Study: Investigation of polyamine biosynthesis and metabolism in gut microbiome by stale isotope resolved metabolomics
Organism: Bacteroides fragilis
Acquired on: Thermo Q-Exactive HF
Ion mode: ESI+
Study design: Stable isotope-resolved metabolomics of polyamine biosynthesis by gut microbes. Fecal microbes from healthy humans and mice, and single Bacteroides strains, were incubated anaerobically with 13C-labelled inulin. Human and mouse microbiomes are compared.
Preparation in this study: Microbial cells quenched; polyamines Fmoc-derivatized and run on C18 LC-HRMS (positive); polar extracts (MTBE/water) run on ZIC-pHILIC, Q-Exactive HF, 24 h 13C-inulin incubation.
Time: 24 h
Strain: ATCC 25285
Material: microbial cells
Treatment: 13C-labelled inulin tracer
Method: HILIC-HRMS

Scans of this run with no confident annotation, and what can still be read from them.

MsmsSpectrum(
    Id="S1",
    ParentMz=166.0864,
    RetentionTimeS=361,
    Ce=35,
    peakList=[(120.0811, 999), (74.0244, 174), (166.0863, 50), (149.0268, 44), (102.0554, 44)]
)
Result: Likely Phenylalanine, NC(Cc1ccccc1)C(=O)O (C9H11NO2, [M+H]+). Likely class: Carboxylic acids and derivatives.
Structure candidates for C9H11NO2 [M+H]+, most likely first: Phenylalanine, NC(Cc1ccccc1)C(=O)O 87%; not listed 13%
Peak formulas, by exact mass: 74.0244: C2H4NO2+ (loss of C7H8); 102.0554: C4H8NO2+ (loss of C5H4); 120.0811: C8H10N+ phenylalanine immonium; 166.0863: C9H12NO2+ precursor

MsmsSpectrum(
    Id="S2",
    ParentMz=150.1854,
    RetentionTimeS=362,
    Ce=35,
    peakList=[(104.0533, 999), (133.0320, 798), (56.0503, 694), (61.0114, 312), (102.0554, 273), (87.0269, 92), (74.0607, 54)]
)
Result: Not annotated. The spectrum may be mixed.

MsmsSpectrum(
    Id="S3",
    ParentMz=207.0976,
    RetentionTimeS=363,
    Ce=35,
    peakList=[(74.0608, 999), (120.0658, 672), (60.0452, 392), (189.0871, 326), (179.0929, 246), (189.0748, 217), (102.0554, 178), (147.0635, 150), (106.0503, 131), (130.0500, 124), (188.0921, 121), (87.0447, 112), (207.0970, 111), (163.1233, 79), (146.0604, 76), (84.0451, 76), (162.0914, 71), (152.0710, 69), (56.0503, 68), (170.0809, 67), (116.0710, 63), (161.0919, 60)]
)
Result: [M+H]+ of C7H14N2O5; a weak lead is Serinylthreonine, CC(O)C(NC(=O)C(N)CO)C(=O)O or something close to it.
Structure candidates for C7H14N2O5 [M+H]+, most likely first: Serinylthreonine, CC(O)C(NC(=O)C(N)CO)C(=O)O 68%; not listed 32%
Peak formulas, by exact mass: 56.0503: C3H6N+ (loss of C4H9NO5); 60.0452: C2H6NO+ (loss of C5H9NO4); 74.0608: C3H8NO+ (loss of C4H7NO4); 84.0451: C4H6NO+ (loss of C3H9NO4); 87.0447: C4H7O2+ (loss of C3H8N2O3); 102.0554: C4H8NO2+ (loss of C3H7NO3); 106.0503: C3H8NO3+ (loss of C4H7NO2); 116.0710: C5H10NO2+ (loss of C2H5NO3); 120.0658: C4H10NO3+ (loss of C3H5NO2); 130.0500: C5H8NO3+ (loss of C2H7NO2); 161.0919: C6H13N2O3+ (loss of CH2O2); 189.0871: C7H13N2O4+ (loss of H2O); 207.0970: C7H15N2O5+ precursor

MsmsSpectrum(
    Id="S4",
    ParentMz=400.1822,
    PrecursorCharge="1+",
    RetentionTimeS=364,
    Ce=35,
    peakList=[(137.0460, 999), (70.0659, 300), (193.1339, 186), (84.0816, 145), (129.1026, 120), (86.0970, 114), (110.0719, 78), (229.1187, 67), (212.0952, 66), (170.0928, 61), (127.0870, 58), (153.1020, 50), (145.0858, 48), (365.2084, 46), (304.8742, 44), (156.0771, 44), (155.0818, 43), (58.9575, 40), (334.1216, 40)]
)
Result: By mass alone: 170.0928 C7H12N3O2+, 137.0460 C5H5N4O+, 129.1026 C6H13N2O+, 127.0870 C6H11N2O+, 110.0719 C5H8N3+, 86.0970 C5H12N+, 84.0816 C5H10N+, 70.0659 C4H8N+. Possible markers: 70.0659 (proline immonium).

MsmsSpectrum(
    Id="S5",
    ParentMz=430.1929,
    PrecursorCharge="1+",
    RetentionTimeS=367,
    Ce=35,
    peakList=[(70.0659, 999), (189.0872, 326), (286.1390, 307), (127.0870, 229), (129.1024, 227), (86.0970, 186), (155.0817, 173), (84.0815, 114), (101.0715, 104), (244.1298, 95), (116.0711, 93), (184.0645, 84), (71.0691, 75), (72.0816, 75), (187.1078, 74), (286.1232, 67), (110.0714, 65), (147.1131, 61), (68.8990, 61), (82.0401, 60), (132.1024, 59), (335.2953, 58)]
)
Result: By mass alone: 155.0817 C7H11N2O2+, 147.1131 C6H15N2O2+, 132.1024 C6H14NO2+, 129.1024 C6H13N2O+, 127.0870 C6H11N2O+, 116.0711 C5H10NO2+, 110.0714 C5H8N3+, 101.0715 C4H9N2O+, 86.0970 C5H12N+, 84.0815 C5H10N+, 82.0401 C3H4N3+, 72.0816 C4H10N+, 70.0659 C4H8N+. Possible markers: 86.0970 (leucine or isoleucine immonium), 70.0659 (proline immonium).

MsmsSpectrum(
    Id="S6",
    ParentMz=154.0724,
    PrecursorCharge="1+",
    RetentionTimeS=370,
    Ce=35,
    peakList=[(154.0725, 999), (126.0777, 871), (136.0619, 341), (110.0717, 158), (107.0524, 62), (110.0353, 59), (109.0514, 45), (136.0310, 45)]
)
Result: Tentatively Nc1ncnc(N)c1NC=O (C5H7N5O, [M+H]+). Likely class: Diazines.
Structure candidates for C5H7N5O [M+H]+, most likely first: Nc1ncnc(N)c1NC=O 65%; not listed 35%
Peak formulas, by exact mass: 109.0514: C4H5N4+ (loss of CH3NO); 110.0353: C4H4N3O+ (loss of CH4N2); 136.0619: C5H6N5+ (loss of H2O); 154.0725: C5H8N5O+ precursor

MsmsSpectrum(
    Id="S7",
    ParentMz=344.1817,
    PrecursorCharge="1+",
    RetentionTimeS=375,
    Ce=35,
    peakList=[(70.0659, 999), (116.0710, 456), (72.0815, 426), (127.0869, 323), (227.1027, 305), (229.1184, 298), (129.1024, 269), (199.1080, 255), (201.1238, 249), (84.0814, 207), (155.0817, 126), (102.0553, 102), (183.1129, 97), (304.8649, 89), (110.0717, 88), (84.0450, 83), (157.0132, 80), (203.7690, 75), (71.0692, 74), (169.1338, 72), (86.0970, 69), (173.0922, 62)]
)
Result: C15H26N3O6+; most likely C15H25N3O6 as [M+H]+. No structure assigned. This scan alone may not settle the call.
Peak formulas, by exact mass: 70.0659: C4H8N+; 72.0815: C4H10N+; 84.0450: C4H6NO+; 84.0814: C5H10N+; 86.0970: C5H12N+; 102.0553: C4H8NO2+; 110.0717: C5H8N3+; 116.0710: C5H10NO2+; 127.0869: C6H11N2O+; 129.1024: C6H13N2O+; 155.0817: C7H11N2O2+ (loss of C8H15NO4); 157.0132: C6H5O5+ (loss of C9H21N3O); 169.1338: C9H17N2O+ (loss of C6H9NO5); 173.0922: C7H13N2O3+ (loss of C8H13NO3); 183.1129: C9H15N2O2+ (loss of C6H11NO4); 199.1080: C9H15N2O3+ (loss of C6H11NO3); 201.1238: C9H17N2O3+ (loss of C6H9NO3); 227.1027: C10H15N2O4+ (loss of C5H11NO2); 229.1184: C10H17N2O4+ (loss of C5H9NO2)

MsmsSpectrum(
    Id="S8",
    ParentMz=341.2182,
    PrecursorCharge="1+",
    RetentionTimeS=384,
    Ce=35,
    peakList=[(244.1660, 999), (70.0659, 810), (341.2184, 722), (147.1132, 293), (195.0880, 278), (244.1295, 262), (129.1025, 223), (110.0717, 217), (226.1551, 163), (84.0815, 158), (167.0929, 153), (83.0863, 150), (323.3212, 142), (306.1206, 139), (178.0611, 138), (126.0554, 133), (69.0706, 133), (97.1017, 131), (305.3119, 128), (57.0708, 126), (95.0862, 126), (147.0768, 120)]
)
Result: [M+H]+ of C16H28N4O4; probably prolylprolyllysine, NCCCCC(NC(=O)C1CCCN1C(=O)C1CCCN1)C(=O)O or a near isomer. Likely class: Polypeptides.
Structure candidates for C16H28N4O4 [M+H]+, most likely first: prolylprolyllysine, NCCCCC(NC(=O)C1CCCN1C(=O)C1CCCN1)C(=O)O 33%; not listed 67%
Peak formulas, by exact mass: 57.0708: C4H9+; 69.0706: C5H9+; 70.0659: C4H8N+; 83.0863: C6H11+; 84.0815: C5H10N+; 95.0862: C7H11+; 97.1017: C7H13+; 110.0717: C5H8N3+; 126.0554: C6H8NO2+; 129.1025: C6H13N2O+; 147.0768: C5H11N2O3+ (loss of C11H18N2O); 147.1132: C6H15N2O2+ (loss of C10H14N2O2); 167.0929: C7H11N4O+ (loss of C9H18O3); 178.0611: C8H8N3O2+ (loss of C8H21NO2); 195.0880: C8H11N4O2+ (loss of C8H18O2); 226.1551: C11H20N3O2+ (loss of C5H9NO2); 244.1295: C10H18N3O4+ (loss of C6H11N); 244.1660: C11H22N3O3+ (loss of C5H7NO); 341.2184: C16H29N4O4+ precursor

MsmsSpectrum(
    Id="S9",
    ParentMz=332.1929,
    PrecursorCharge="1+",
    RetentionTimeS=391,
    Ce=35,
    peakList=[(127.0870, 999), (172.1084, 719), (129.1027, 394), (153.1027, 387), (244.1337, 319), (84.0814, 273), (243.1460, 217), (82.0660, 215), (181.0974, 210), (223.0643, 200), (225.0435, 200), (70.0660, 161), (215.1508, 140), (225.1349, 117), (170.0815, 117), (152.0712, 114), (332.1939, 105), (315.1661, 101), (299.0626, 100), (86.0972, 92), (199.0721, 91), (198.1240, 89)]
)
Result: [M+H]+ of C13H25N5O5; probably Aladapcin, CC(NC(=O)C(C)NC(=O)C(N)CCCC(N)C(N)=O)C(=O)O or a near isomer. Likely class: Carboxylic acids and derivatives.
Structure candidates for C13H25N5O5 [M+H]+, most likely first: Aladapcin, CC(NC(=O)C(C)NC(=O)C(N)CCCC(N)C(N)=O)C(=O)O 37%; not listed 63%
Peak formulas, by exact mass: 70.0660: C4H8N+; 82.0660: C5H8N+; 84.0814: C5H10N+; 86.0972: C5H12N+; 127.0870: C6H11N2O+; 129.1027: C6H13N2O+; 152.0712: C8H10NO2+ (loss of C5H16N4O3); 153.1027: C8H13N2O+ (loss of C5H13N3O4); 170.0815: C8H12NO3+ (loss of C5H14N4O2); 172.1084: C7H14N3O2+ (loss of C6H12N2O3); 181.0974: C9H13N2O2+ (loss of C4H13N3O3); 198.1240: C9H16N3O2+ (loss of C4H10N2O3); 199.0721: C8H11N2O4+ (loss of C5H15N3O); 215.1508: C9H19N4O2+ (loss of C4H7NO3); 225.1349: C10H17N4O2+ (loss of C3H9NO3); 243.1460: C10H19N4O3+ (loss of C3H7NO2); 244.1337: C13H16N4O+•; 332.1939: C13H26N5O5+ precursor

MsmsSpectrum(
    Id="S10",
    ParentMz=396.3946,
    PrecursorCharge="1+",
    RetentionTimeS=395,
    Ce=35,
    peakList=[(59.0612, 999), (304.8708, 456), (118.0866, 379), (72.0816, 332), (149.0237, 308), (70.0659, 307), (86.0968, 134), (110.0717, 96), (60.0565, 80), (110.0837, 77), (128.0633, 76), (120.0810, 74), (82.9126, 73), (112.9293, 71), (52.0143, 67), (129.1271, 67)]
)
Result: By mass alone: 120.0810 C8H10N+, 118.0866 C5H12NO2+, 110.0717 C5H8N3+, 86.0968 C5H12N+, 70.0659 C4H8N+. Possible markers: 70.0659 (proline immonium).

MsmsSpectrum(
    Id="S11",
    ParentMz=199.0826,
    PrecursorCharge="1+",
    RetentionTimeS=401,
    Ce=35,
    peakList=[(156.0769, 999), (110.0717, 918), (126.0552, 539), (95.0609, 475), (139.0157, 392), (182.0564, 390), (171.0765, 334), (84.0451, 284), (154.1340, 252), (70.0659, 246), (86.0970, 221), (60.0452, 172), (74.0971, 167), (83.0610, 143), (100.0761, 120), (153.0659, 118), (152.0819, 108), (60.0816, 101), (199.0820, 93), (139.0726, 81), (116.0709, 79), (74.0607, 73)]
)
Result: Likely 2-(carbamoylamino)-3-(1H-imidazol-5-yl)propanoic acid, NC(=O)NC(Cc1cnc[nH]1)C(=O)O (C7H10N4O3, [M+H]+).
Structure candidates for C7H10N4O3 [M+H]+, most likely first: 2-(carbamoylamino)-3-(1H-imidazol-5-yl)propanoic acid, NC(=O)NC(Cc1cnc[nH]1)C(=O)O 72%; not listed 28%
Peak formulas, by exact mass: 60.0452: C2H6NO+ (loss of C5H5N3O2); 70.0659: C4H8N+ (loss of C3H3N3O3); 74.0607: C3H8NO+ (loss of C4H3N3O2); 83.0610: C4H7N2+ (*Cc1cnc[nH]1); 84.0451: C4H6NO+ (loss of C3H5N3O2); 95.0609: C5H7N2+ (loss of C2H4N2O3); 100.0761: C5H10NO+ (loss of C2HN3O2); 110.0717: C5H8N3+ histidine immonium; 116.0709: C5H10NO2+ (loss of C2HN3O); 126.0552: C6H8NO2+ (loss of CH3N3O); 156.0769: C6H10N3O2+ (loss of HNCO); 182.0564: C7H8N3O3+ (loss of NH3); 199.0820: C7H11N4O3+ precursor

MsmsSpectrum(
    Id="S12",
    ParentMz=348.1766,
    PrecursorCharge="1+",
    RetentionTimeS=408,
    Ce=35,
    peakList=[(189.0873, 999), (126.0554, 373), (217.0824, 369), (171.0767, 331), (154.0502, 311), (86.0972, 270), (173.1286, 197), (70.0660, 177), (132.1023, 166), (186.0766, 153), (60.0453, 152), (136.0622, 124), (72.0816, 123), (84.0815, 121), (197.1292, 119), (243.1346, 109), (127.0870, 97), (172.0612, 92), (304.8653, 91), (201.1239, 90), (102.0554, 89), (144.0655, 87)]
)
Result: [M+H]+ of C14H25N3O7; a weak lead is Ser-Glu-Ile, CCC(C)C(NC(=O)C(CCC(=O)O)NC(=O)C(N)CO)C(=O)O or something close to it.
Structure candidates for C14H25N3O7 [M+H]+, most likely first: Ser-Glu-Leu, CC(C)CC(NC(=O)C(CCC(=O)O)NC(=O)C(N)CO)C(=O)O 24%; Ser-Glu-Ile, CCC(C)C(NC(=O)C(CCC(=O)O)NC(=O)C(N)CO)C(=O)O 7%; not listed 69%
Peak formulas, by exact mass: 60.0453: C2H6NO+; 70.0660: C4H8N+; 72.0816: C4H10N+; 84.0815: C5H10N+; 86.0972: C5H12N+; 102.0554: C4H8NO2+; 126.0554: C6H8NO2+; 127.0870: C6H11N2O+; 132.1023: C6H14NO2+; 144.0655: C6H10NO3+; 154.0502: C7H8NO3+ (loss of C7H18N2O4); 171.0767: C7H11N2O3+ (loss of C7H15NO4); 172.0612: C7H10NO4+ (loss of C7H16N2O3); 173.1286: C8H17N2O2+ (loss of C6H9NO5); 186.0766: C8H12NO4+ (loss of C6H14N2O3); 189.0873: C7H13N2O4+ (loss of C7H13NO3); 197.1292: C10H17N2O2+ (loss of C4H9NO5); 201.1239: C9H17N2O3+ (loss of C5H9NO4); 217.0824: C8H13N2O5+ (loss of C6H13NO2); 243.1346: C11H19N2O4+ (loss of C3H7NO3)

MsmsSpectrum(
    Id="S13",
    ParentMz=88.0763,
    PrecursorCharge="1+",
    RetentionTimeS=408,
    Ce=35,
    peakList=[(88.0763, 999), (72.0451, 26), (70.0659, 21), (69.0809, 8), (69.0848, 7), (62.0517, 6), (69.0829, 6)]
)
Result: Precursor loses H2O to 70.0659. By mass alone: 72.0451 C3H6NO+, 70.0659 C4H8N+. Possible markers: 70.0659 (proline immonium).

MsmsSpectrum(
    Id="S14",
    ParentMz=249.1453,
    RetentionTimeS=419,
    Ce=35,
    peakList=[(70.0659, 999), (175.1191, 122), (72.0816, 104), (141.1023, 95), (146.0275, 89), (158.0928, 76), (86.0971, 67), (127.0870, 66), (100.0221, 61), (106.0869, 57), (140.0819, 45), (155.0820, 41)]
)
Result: Tentative composition C10H21N2O5+. Another ion of the same compound would help confirm this.
Peak formulas, by exact mass: 70.0659: C4H8N+ (loss of C6H13NO5); 72.0816: C4H10N+ (loss of C6H11NO5); 86.0971: C5H12N+ (loss of C5H9NO5); 106.0869: C4H12NO2+ (loss of C6H9NO3); 127.0870: C6H11N2O+ (loss of C4H10O4); 141.1023: C7H13N2O+ (loss of C3H8O4); 155.0820: C7H11N2O2+ (loss of C3H10O3)

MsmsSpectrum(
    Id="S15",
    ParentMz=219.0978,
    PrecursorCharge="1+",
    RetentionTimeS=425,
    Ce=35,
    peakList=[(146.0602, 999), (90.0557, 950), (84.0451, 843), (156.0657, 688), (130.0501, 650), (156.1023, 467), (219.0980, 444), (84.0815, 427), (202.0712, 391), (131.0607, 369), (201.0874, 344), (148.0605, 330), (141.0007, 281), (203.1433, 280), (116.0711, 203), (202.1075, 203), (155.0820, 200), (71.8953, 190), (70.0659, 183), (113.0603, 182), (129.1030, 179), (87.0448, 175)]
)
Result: C8H15N2O5+; most likely C8H14N2O5 as [M+H]+. No structure assigned.
Structure candidates for C8H14N2O5 [M+H]+, most likely first: CC(NC(=O)CCC(N)C(=O)O)C(=O)O 22%; not listed 78%
Peak formulas, by exact mass: 70.0659: C4H8N+ (loss of C4H7NO5); 84.0451: C4H6NO+ (loss of C4H9NO4); 84.0815: C5H10N+ (loss of C3H5NO5); 87.0448: C4H7O2+ (loss of C4H8N2O3); 90.0557: C3H8NO2+ (loss of C5H7NO3); 113.0603: C6H9O2+ (loss of C2H6N2O3); 116.0711: C5H10NO2+ (loss of C3H5NO3); 129.1030: C6H13N2O+ (loss of C2H2O4); 130.0501: C5H8NO3+ (loss of C3H7NO2); 148.0605: C5H10NO4+ (loss of C3H5NO); 155.0820: C7H11N2O2+ (loss of CH2O2 + H2O); 156.0657: C7H10NO3+ (loss of CH5NO2); 201.0874: C8H13N2O4+ (loss of H2O); 202.0712: C8H12NO5+ (loss of NH3); 219.0980: C8H15N2O5+ precursor

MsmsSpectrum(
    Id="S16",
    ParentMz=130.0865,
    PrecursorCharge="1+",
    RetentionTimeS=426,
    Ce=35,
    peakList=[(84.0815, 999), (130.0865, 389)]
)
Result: C6H12NO2+; most likely C6H11NO2 as [M+H]+. No structure assigned.
Peak formulas, by exact mass: 84.0815: C5H10N+ (loss of CH2O2); 130.0865: C6H12NO2+ precursor

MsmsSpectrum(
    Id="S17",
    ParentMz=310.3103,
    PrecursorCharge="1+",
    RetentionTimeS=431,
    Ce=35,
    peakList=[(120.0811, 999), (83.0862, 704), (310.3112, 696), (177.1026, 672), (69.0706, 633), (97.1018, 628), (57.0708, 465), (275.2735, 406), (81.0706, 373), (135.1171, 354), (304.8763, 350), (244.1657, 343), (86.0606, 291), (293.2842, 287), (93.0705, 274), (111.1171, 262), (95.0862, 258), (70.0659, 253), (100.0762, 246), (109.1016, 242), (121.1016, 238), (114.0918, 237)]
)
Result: C20H40NO+; most likely C20H39NO as [M+H]+. No structure assigned.
Peak formulas, by exact mass: 57.0708: C4H9+; 69.0706: C5H9+; 70.0659: C4H8N+; 81.0706: C6H9+; 83.0862: C6H11+; 86.0606: C4H8NO+; 93.0705: C7H9+; 95.0862: C7H11+; 97.1018: C7H13+; 100.0762: C5H10NO+; 109.1016: C8H13+; 111.1171: C8H15+ (loss of C12H25NO); 114.0918: C6H12NO+ (loss of C14H28); 121.1016: C9H13+ (loss of C11H27NO); 135.1171: C10H15+ (loss of C10H25NO); 275.2735: C20H35+ (loss of H2O + NH3); 293.2842: C20H37O+ (loss of NH3); 310.3112: C20H40NO+ precursor

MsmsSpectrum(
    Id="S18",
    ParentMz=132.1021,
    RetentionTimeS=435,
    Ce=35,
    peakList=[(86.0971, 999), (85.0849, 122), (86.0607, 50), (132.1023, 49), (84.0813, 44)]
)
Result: [M+H]+ of C6H13NO2; a weak lead is Isoleucine, CCC(C)C(N)C(=O)O or something close to it. Likely class: Carboxylic acids and derivatives.
Structure candidates for C6H13NO2 [M+H]+, most likely first: Isoleucine, CCC(C)C(N)C(=O)O 41%; Leucine, CC(C)CC(N)C(=O)O 9%; Norleucine, CCCCC(N)C(=O)O 3%; not listed 47%
Peak formulas, by exact mass: 84.0813: C5H10N+ (loss of CH4O2); 86.0607: C4H8NO+ (loss of C2H6O); 86.0971: C5H12N+ (loss of CH2O2); 132.1023: C6H14NO2+ precursor

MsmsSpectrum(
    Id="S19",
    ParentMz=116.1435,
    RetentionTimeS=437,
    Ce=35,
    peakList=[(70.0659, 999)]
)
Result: Tentative composition C7H18N+. Much of the strong signal is not assigned to this ion. The spectrum may be mixed.

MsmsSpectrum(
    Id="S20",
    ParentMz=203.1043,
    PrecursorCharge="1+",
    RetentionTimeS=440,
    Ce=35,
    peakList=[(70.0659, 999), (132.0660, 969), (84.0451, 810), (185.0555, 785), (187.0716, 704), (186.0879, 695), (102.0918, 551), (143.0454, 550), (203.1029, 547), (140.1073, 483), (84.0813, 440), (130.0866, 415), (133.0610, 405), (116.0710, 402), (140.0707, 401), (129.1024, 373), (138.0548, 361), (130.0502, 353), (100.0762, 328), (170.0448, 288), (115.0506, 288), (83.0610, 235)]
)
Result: By mass alone: 143.0454 C5H7N2O3+, 140.1073 C8H14NO+, 140.0707 C7H10NO2+, 132.0660 C5H10NO3+, 130.0866 C6H12NO2+, 130.0502 C5H8NO3+, 129.1024 C6H13N2O+, 116.0710 C5H10NO2+, 115.0506 C4H7N2O2+, 102.0918 C5H12NO+, 100.0762 C5H10NO+, 84.0813 C5H10N+, 84.0451 C4H6NO+, 83.0610 C4H7N2+, 70.0659 C4H8N+. Possible markers: 84.0813 (lysine or pipecolate immonium), 84.0451 (glutamate or glutamine fragment), 70.0659 (proline immonium). The spectrum may be mixed.

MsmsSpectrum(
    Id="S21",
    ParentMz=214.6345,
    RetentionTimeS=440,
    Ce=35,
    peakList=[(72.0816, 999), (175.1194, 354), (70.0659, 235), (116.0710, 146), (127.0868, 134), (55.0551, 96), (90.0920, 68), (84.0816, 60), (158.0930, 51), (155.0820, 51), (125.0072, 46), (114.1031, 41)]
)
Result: No annotation.

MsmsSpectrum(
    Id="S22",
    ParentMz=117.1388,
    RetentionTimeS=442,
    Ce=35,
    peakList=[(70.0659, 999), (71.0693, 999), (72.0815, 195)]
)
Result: Tentative composition C6H17N2+. Much of the strong signal is not assigned to this ion. The spectrum may be mixed.
